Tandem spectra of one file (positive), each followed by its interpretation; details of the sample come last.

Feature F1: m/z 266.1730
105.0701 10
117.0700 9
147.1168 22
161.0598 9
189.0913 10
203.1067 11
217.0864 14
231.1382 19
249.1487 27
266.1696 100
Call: No confident formula. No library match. Retention 8.2 min.

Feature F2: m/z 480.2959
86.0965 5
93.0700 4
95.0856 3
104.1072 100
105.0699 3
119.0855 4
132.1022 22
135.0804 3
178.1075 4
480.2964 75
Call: Ion formula probably C26H42NO7+. A better scan would help confirm this. Retention 8.3 min.
Assigned peaks: 480.2964 C26H42NO7+ (precursor); 178.1075 C7H16NO4+; 132.1022 C6H14NO2+; 104.1072 C5H14NO+; 86.0965 C5H12N+
Structure candidates for C26H38O7 [M+NH4]+, most likely first: 14% COC1=C(OC)C(OC(C)=O)C(CC=C(C)CCC=C(C)CC2CC(C)C(=O)O2)C(C)C1=O; 86% other

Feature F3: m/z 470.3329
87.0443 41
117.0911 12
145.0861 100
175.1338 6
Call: Ion C22H48NO9+, likely [M+NH4]+ of C22H44O9; structure open. Retention 8.4 min.
Assigned peaks: 175.1338 C9H19O3+; 145.0861 C7H13O3+; 117.0911 C6H13O2+; 87.0443 C4H7O2+

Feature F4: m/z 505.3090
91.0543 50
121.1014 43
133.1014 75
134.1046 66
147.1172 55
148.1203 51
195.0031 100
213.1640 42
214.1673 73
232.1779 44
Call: Low-mass fragments fit 147.1172 C11H15+, 133.1014 C10H13+, 121.1014 C9H13+, 91.0543 C7H7+. Often a marker: 91.0543 (benzyl or tropylium); isomers are possible. No confident formula. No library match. Retention 9.0 min.

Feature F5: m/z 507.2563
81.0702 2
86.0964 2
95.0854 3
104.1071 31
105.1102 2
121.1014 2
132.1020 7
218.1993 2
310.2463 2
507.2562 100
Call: Composition C25H40NaO9+; not identified further. Another ion of the same compound would help confirm this. Retention 9.1 min.

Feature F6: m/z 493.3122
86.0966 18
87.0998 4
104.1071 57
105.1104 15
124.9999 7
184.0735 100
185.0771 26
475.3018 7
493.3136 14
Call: A weak lead: LPC 16:2, C24H46NO7P, [M+H]+. The selected precursor is its M+1 isotope peak. Retention 9.3 min.

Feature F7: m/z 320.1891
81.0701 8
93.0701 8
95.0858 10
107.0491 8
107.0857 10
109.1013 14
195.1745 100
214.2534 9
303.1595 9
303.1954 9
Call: Ion formula probably C15H30NO4S+. Retention 9.6 min.
Assigned peaks: 195.1745 C13H23O+; 109.1013 C8H13+; 107.0857 C8H11+; 107.0491 C7H7O+; 95.0858 C7H11+; 93.0701 C7H9+; 81.0701 C6H9+

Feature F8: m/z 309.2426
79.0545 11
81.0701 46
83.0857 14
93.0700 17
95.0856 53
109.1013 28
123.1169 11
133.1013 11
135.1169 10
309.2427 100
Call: A weak lead: MG 16:2, C19H34O4, [M+H-H2O]+. Retention 9.8 min.
Assigned peaks: 309.2427 C19H33O3+ (precursor); 135.1169 C10H15+; 133.1013 C10H13+; 123.1169 C9H15+; 109.1013 C8H13+; 95.0856 C7H11+; 93.0700 C7H9+; 83.0857 C6H11+; 81.0701 C6H9+; 79.0545 C6H7+

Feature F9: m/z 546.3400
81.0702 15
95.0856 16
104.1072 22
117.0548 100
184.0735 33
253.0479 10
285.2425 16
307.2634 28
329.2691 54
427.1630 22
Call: Low-mass fragments fit 117.0548 C5H9O3+, 104.1072 C5H14NO+, 95.0856 C7H11+, 81.0702 C6H9+. Often a marker: 104.1072 (choline); isomers are possible. No confident formula. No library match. Retention 10.1 min.

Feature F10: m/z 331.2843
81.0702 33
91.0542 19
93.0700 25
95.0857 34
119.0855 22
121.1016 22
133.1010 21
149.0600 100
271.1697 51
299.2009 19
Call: Ion C19H39O4+, likely [M+H]+ of C19H38O4; structure open. Retention 10.4 min.
Assigned peaks: 133.1010 C10H13+; 121.1016 C9H13+; 119.0855 C9H11+; 95.0857 C7H11+; 93.0700 C7H9+; 91.0542 C7H7+; 81.0702 C6H9+

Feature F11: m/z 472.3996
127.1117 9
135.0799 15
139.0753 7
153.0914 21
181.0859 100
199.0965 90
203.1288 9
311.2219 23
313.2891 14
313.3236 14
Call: Tentative formulas, best first: C27H54NO5+, score 0.84. Under C27H54NO5+: fragment formulas: 203.1288 C10H19O4+, 199.0965 C10H15O4+, 181.0859 C10H13O3+, 153.0914 C9H13O2+, 139.0753 C8H11O2+, 135.0799 C9H11O+, 127.1117 C8H15O+. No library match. Retention 11.6 min.

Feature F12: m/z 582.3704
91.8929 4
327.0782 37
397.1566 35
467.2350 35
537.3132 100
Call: Precursor loses C2H7N to 537.3132. Tentative formulas, best first: C35H53NO4P+, score 0.08. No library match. Retention 12.3 min.

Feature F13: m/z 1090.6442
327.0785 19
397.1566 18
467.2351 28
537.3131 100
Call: Ion formula probably C66H94NO8P2+. Another ion of the same compound would help confirm this. Much of the strong signal is not assigned to this ion. Retention 12.3 min.

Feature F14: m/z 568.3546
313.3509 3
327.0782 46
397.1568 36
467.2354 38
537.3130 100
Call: Precursor loses CH5N to 537.3130. Tentative formulas, best first: C34H51NO4P+, score 0.09. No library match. Retention 12.3 min.

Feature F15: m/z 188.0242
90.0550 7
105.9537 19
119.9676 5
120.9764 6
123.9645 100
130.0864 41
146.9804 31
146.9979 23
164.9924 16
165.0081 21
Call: Reads as iron adduct ion (FeC5H12N2O2+). A better scan would help confirm this. Retention 13.0 min.

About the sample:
Source given for the study: Ocean Environmental Samples
Instrument: Q Exactive
Method: Q Exactive
Dataset: 220420 EcoHABMBARI0421 EnvMetabOrbi
Keywords: Ocean
MassIVE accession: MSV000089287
